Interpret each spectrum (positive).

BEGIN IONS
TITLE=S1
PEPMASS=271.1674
130.053 100
84.047 58
101.075 24
129.069 23 C10H9+
97.104 20
147.081 19 C10H11O+
142.126 17
125.099 17
END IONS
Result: Likely formula C13H22N2O4 ([M+H]+, ion C13H23N2O4+). Likely class: Carboxylic acids and derivatives. This scan alone may not settle the call. Retention 4.9 min. Collision energy 20.

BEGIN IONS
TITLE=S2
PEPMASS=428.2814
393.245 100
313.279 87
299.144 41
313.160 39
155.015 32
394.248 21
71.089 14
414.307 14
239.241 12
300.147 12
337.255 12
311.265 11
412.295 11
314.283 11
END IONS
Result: Ion formula probably C19H43NO7P+. Another ion of the same compound would help confirm this. Much of the strong signal is not assigned to this ion. Retention 5.8 min. Collision energy 20.

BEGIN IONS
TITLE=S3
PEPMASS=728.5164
301.126 100
89.063 63
133.091 56
103.079 31
299.145 27 C22H19O+
147.106 24
191.132 20
87.083 16
177.116 14
101.063 14
END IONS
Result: Ion formula probably C36H74NO13+. The call may need more than this one scan. The spectrum may be mixed. Retention 3.2 min. Collision energy 20.

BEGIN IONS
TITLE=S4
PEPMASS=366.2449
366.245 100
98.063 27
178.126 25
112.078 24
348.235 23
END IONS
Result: Ion formula probably C24H32NO2+. Retention 4.4 min. Collision energy 20.

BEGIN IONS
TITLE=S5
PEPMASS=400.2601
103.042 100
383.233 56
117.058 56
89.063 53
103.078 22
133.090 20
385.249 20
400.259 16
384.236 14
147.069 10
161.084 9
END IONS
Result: Ion formula probably C17H38NO9+. Retention 2.7 min. Collision energy 20.

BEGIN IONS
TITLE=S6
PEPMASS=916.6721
450.328 100
899.646 66 C52H87N2O10+
467.355 43
900.648 37
432.318 34
451.332 29
468.359 15
901.652 12
916.679 12
433.321 10
414.307 9
466.205 8
465.197 7
452.335 5
89.063 4
465.340 3
902.657 3
469.362 3
464.188 3
133.090 3
147.106 3
103.079 2
415.312 2
END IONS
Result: Ion formula probably C52H90N3O10+. Another ion of the same compound would help confirm this. Retention 5.5 min. Collision energy 20.

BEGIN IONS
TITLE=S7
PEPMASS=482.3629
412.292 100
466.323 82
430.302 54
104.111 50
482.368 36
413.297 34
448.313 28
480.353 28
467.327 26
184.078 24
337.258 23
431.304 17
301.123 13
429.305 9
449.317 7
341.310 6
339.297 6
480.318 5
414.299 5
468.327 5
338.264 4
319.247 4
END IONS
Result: Composition C24H53NO6P+; not identified further. This scan alone may not settle the call. Much of the strong signal is not assigned to this ion. The spectrum may be mixed. Retention 6.0 min. Collision energy 20.

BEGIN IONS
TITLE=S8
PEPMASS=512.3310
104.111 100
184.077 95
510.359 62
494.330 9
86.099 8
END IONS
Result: Composition C24H51NO8P+; not identified further. Retention 6.4 min. Collision energy 20.

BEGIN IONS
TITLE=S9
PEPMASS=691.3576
464.291 100
462.273 36
482.299 33
465.294 29
500.311 24
676.343 11
483.303 10
184.077 9 C12H10NO+
463.280 9
689.565 7
480.287 7 C28H43KNO3+
481.288 6
END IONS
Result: Likely formula C34H56N2O10 ([M+K]+, ion C34H56KN2O10+). Another ion of the same compound would help confirm this. Retention 6.3 min. Collision energy 20.

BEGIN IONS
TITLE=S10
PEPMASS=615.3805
385.315 100 C26H41O2+
403.327 66
386.322 31
421.340 26
404.331 25
414.309 18
579.360 17 C32H51O9+
439.345 16 C26H47O5+
561.348 15 C32H49O8+
415.309 14 C23H43O6+
615.380 13 C32H55O11+ precursor
580.365 13
299.141 12 C22H19O+
367.306 12
129.095 11
462.271 11
597.371 11
END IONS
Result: Likely formula C32H54O11 ([M+H]+, ion C32H55O11+). Likely class: Steroids and steroid derivatives. This scan alone may not settle the call. Retention 6.0 min. Collision energy 20.

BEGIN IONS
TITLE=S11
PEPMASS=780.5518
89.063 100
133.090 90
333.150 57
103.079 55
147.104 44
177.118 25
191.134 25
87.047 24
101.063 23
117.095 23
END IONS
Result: Composition C42H80NNaO8P+; not identified further. Another ion of the same compound would help confirm this. Much of the strong signal is not assigned to this ion. The spectrum may be mixed. Retention 3.7 min. Collision energy 20.

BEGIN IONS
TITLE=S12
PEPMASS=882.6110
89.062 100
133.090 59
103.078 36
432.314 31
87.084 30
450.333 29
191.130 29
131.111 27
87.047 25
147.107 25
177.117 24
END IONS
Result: Ion formula probably C52H84NO10+. Another ion of the same compound would help confirm this. Much of the strong signal is not assigned to this ion. The spectrum may be mixed. Retention 5.4 min. Collision energy 20.

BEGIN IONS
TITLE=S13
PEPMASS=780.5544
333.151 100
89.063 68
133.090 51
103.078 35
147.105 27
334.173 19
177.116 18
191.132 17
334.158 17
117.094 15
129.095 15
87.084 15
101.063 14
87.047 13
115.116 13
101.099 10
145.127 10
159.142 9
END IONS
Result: Composition C42H80NNaO8P+; not identified further. Another ion of the same compound would help confirm this. The spectrum may be mixed. Retention 5.3 min. Collision energy 20.

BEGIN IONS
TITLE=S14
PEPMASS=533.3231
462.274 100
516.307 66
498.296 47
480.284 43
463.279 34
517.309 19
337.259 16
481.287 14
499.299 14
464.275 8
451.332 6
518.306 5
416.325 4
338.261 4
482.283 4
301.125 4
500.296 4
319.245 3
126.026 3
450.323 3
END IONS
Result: Ion formula probably C26H49N2O7S+. This scan alone may not settle the call. Retention 3.9 min. Collision energy 20.
Ranked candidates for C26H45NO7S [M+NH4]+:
11% Taurocholic acid, CC(CCC(=O)NCCS(=O)(=O)O)C1CCC2C3C(O)CC4CC(O)CCC4(C)C3CC(O)C12C
6% CC(CCC(=O)NCCS(=O)(=O)O)C1CCC2C3C(O)CC4CC(O)CCC4(C)C3(O)CCC12C
3% CC(CCC(=O)NCCS(=O)(=O)O)C1CCC2C3CC(O)C4CC(O)CCC4(C)C3CC(O)C12C
80% something else

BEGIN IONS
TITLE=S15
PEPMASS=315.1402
315.139 100 C13H24NaO7+ precursor
269.134 88 C12H22NaO5+
255.118 24 C11H20NaO5+
89.063 19
215.123 17 C9H20NaO4+
270.139 16
297.195 15
133.090 14
313.162 12
297.129 10 C13H22NaO6+
241.102 7 C10H18NaO5+
91.058 6
227.123 6 C10H20NaO4+
241.139 5 C11H22NaO4+
END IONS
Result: Ion formula probably C13H24NaO7+. Another ion of the same compound would help confirm this. Retention 2.7 min. Collision energy 20.

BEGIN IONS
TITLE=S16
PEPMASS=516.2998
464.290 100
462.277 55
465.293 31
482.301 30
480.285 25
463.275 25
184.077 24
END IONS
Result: Ion formula probably C26H46NO7S+. Another ion of the same compound would help confirm this. Much of the strong signal is not assigned to this ion. Retention 4.5 min. Collision energy 20.

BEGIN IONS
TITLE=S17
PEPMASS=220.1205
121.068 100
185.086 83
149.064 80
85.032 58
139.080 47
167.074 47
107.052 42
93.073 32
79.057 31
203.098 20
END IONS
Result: Ion formula probably C9H18NO5+. Another ion of the same compound would help confirm this. Much of the strong signal is not assigned to this ion. Retention 4.7 min. Collision energy 20.

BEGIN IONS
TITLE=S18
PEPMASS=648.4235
648.424 100 C29H62NO14+ precursor
89.063 97
133.090 69
103.042 46
147.106 38
103.079 38
646.453 28
177.117 27
117.058 26
191.132 22
313.161 21 C23H21O+
101.063 18
161.121 16
117.095 14
87.047 13
145.127 13
299.144 12 C22H19O+
315.141 11
85.068 10
147.070 9
101.099 9
END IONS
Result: Composition C29H62NO14+; not identified further. Likely class: Carboxylic acids and derivatives. The spectrum may be mixed. Retention 2.5 min. Collision energy 20.

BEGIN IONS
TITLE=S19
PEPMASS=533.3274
462.274 100
516.306 67
480.286 44
498.294 43 C26H44NO6S+
463.277 33
533.332 30
517.307 19
481.287 13
499.297 12
337.257 11
464.272 8 C22H42NO7S+
518.304 7
126.026 5
338.261 5
END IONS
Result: Likely Taurocholic acid, CC(CCC(=O)NCCS(=O)(=O)O)C1CCC2C3C(O)CC4CC(O)CCC4(C)C3CC(O)C12C or a close isomer (C26H45NO7S, [M+NH4]+). Likely class: Steroids and steroid derivatives. Retention 3.4 min. Collision energy 20.
Ranked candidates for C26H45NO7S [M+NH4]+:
11% Taurocholic acid, CC(CCC(=O)NCCS(=O)(=O)O)C1CCC2C3C(O)CC4CC(O)CCC4(C)C3CC(O)C12C
3% CC(CCC(=O)NCCS(=O)(=O)O)C1CCC2C3C(O)CC4CC(O)CCC4(C)C3(O)CCC12C
86% something else

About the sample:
Species: Homo sapiens
Acquired on: Bruker Impact II QqTOF
Method: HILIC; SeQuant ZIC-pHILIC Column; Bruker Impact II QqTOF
Material: serum
Clinical group: decompensated NAFLD-related cirrhosis
Run details: chromatography: HILIC; SeQuant ZIC-pHILIC Column
Data set: Cirrhosis-related metabolomics study
Accession: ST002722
